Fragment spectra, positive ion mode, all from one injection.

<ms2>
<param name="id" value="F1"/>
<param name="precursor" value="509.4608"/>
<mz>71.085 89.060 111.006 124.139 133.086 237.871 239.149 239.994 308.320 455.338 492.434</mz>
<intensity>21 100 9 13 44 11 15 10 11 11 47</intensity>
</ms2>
Losses from the precursor: NH3 to 492.434. By mass alone: 89.060 C4H9O2+, 71.085 C5H11+. The spectrum may be mixed. Observed at 4.4 min. CE 35.

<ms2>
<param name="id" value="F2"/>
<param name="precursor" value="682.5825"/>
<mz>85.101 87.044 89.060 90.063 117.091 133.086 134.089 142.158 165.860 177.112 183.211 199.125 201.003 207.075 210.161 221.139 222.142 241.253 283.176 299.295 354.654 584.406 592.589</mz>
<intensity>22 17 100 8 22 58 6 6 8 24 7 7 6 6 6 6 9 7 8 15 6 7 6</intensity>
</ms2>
C37H80NO9+; most likely C37H76O9 as [M+NH4]+. No structure assigned. Likely class: Organooxygen compounds. The spectrum may be mixed. Observed at 4.5 min. CE 35.
Fragment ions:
  85.101 C6H13+
  87.044 C4H7O2+
  117.091 C6H13O2+
  183.211 C13H27+
  241.253 C16H33O+
  299.295 C19H39O2+
Chance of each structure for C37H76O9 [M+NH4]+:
  CCCCCCCCCCCCCCCCCCOCC(C)OCC(C)OCC(C)OCCOCCOCCOCCOCCO (in silico), p=6%
  CCCCCCCCCCCCCCCOCCOCCOCCOCCOCCOCCOCCOCCOCCCCCC, p=4%
  CCCCCCCCCCCCCCCCCCCCCOCCOCCOCCOCCOCCOCCOCCOCCO (in silico), p=4%
  CCCCCCCCCCCCCCCCCCCOCC(C)OCC(C)OCCOCCOCCOCCOCCOCCO (in silico), p=3%
  not listed, p=83%

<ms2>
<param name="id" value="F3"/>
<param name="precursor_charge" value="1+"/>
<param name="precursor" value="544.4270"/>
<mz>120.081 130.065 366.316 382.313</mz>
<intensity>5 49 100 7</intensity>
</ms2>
By mass alone: 130.065 C9H8N+. Candidate ion formulas, none certain: C36H54N3O+ 0.41. Observed at 4.5 min. CE 35.

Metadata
Species: Homo sapiens
MS platform: Obitrap ID-X Tribrid
Study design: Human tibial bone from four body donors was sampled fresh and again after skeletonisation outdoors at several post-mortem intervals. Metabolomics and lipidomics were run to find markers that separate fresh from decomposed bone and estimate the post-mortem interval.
Time: 834 days post-mortem
Method: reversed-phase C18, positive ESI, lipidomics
Clinical group: deceased body donor
Decomposition stage: Skeletonised
Material: tibial bone
Dataset: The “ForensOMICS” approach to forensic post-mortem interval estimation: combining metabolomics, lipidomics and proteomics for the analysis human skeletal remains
